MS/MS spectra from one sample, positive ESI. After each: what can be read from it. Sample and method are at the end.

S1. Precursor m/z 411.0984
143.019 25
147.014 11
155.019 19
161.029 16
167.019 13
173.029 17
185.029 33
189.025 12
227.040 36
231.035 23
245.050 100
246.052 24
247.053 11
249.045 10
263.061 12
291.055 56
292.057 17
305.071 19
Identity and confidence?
Losses from the precursor: C6H10O5 to 249.045, C6H12O6 to 231.035. Formula candidates: C19H20N2NaO5S+ (score 0.09, explains 100%). RT = 15 s

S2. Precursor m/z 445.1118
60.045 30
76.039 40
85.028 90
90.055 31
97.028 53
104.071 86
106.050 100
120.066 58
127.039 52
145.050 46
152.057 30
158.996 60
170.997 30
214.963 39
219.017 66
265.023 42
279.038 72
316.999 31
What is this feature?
Small ions: 120.066 C4H10NO3+, 106.050 C3H8NO3+, 104.071 C4H10NO2+, 90.055 C3H8NO2+, 85.028 C4H5O2+, 76.039 C2H6NO2+, 60.045 C2H6NO+. Formula candidates: C14H25N2O12S+ (score 0.23, explains 96%). RT = 17 s

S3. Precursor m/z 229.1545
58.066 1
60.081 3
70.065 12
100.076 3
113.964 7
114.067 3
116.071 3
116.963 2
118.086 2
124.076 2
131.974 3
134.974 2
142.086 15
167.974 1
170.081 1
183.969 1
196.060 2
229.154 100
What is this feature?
Tentative composition C11H21N2O3+. (p = 0.61). RT = 17 s

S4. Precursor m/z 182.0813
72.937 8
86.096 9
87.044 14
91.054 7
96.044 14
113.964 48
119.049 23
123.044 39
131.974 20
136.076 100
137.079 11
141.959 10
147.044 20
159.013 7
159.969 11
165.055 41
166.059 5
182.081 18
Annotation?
Losses from the precursor: NH3 to 165.055, H2O + NH3 to 147.044, CH2O2 to 136.076. Likely Tyrosine, NC(Cc1ccc(O)cc1)C(=O)O (C9H11NO3, [M+H]+). (p = 0.76). RT = 18 s.
Ranked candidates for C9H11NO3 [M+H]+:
Tyrosine, NC(Cc1ccc(O)cc1)C(=O)O 0.76
not listed 0.24

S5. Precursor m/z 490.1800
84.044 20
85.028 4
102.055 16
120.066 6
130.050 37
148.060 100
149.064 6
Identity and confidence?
Probably not a sample metabolite as such: magnesium adduct ion, MgC17H30N4O11+. (p = 0.56). RT = 18 s

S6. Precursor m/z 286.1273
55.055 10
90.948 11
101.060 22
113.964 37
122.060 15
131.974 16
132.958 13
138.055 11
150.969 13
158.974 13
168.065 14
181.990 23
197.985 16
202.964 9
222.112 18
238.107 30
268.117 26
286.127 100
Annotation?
Losses from the precursor: H2O to 268.117, CH2O2 + H2O to 222.112. Tentative composition C11H21NNaO6+. This ion alone may not settle the call. RT = 19 s

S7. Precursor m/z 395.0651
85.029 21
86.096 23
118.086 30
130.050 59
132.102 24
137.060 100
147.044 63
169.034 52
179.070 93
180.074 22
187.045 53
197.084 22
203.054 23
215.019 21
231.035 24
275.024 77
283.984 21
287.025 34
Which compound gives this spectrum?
Small ions: 130.050 C5H8NO3+, 118.086 C5H12NO2+, 86.096 C5H12N+, 85.029 C4H5O2+. Formula candidates: C15H15N4O7S+ (score 0.17, explains 100%). RT = 19 s

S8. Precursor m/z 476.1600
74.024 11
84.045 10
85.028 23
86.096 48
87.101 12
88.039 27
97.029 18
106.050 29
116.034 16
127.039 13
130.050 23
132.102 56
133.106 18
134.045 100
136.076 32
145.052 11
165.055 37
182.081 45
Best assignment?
Small ions: 130.050 C5H8NO3+, 116.034 C4H6NO3+, 106.050 C3H8NO3+, 88.039 C3H6NO2+, 86.096 C5H12N+, 85.028 C4H5O2+, 84.045 C4H6NO+, 74.024 C2H4NO2+. RT = 19 s

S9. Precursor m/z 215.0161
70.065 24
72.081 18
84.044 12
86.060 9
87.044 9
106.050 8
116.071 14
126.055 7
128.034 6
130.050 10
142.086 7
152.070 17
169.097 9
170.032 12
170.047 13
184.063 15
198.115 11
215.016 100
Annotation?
Small ions: 87.044 C4H7O2+. RT = 20 s

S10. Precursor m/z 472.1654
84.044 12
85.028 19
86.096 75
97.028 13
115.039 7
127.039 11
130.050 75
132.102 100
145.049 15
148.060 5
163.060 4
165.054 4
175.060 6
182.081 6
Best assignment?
Tentative composition C17H30NO14+. (p = 0.67). RT = 20 s

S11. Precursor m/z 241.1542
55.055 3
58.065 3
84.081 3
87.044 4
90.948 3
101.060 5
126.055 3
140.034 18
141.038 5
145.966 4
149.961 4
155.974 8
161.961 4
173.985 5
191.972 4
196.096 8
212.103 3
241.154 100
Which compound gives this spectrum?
Losses from the precursor: C2H7N to 196.096. Peaks explained: 196.096 C10H14NO3+, 140.034 C6H6NO3+, 101.060 C5H9O2+. Tentative composition C12H21N2O3+. RT = 21 s

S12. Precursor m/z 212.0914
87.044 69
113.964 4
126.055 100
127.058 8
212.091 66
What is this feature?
Ion C10H14NO4+, likely [M+H]+ of C10H13NO4; structure open. (p = 0.89). RT = 22 s.
Ranked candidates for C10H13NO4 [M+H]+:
4-(3-hydroxy-2-methyl-4-oxo-1-pyridinyl)butanoic acid, Cc1c(O)c(=O)ccn1CCCC(=O)O 0.12
4-[5-hydroxy-2-(hydroxymethyl)pyridin-1-ium-1-yl]butanoate, O=C([O-])CCC[n+]1cc(O)ccc1CO 0.04
not listed 0.84

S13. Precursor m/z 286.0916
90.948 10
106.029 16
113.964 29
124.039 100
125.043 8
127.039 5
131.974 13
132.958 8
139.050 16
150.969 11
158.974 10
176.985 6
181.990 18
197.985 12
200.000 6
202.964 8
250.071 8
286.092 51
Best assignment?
Losses from the precursor: C6H10O5 to 124.039, C6H12O6 to 106.029. Ion C12H16NO7+, likely [M+H]+ of C12H15NO7; structure open. (p = 0.87). RT = 23 s

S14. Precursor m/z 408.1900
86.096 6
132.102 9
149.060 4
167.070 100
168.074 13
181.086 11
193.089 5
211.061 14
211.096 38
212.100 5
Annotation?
[M+NH4]+ of C17H26O10; a weak lead is COc1cc(CC(O)CO)cc(OC)c1OC1OC(CO)C(O)C(O)C1O or something close to it. (p = 0.51). RT = 24 s.
Ranked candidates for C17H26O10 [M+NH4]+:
COc1cc(CC(O)CO)cc(OC)c1OC1OC(CO)C(O)C(O)C1O 0.51
Todatriol glucoside, COc1cc(CC(O)COC2OC(CO)C(O)C(O)C2O)cc(O)c1OC 0.10
COc1cc(CC(O)COC2OC(CO)C(O)C(O)C2O)cc(OC)c1O 0.06
not listed 0.33

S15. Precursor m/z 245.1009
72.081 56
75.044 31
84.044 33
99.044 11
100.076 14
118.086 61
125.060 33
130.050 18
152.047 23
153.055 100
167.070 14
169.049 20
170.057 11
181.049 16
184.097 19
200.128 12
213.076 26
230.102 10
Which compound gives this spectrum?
Losses from the precursor: CH4O to 213.076, C6H10O4 to 99.044. Ion C11H17O6+, likely [M+H]+ of C11H16O6; structure open. A better scan would help confirm this. (p = 0.89). RT = 24 s

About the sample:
Organism: Homo sapiens
Acquired on: Q Exactive
Preparation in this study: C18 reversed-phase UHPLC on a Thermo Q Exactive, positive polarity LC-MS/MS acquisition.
Method: C18 RP-UHPLC, positive mode, Q Exactive
Material: feces
Project: ONR HumanStudy
Keywords: Sleep
Repository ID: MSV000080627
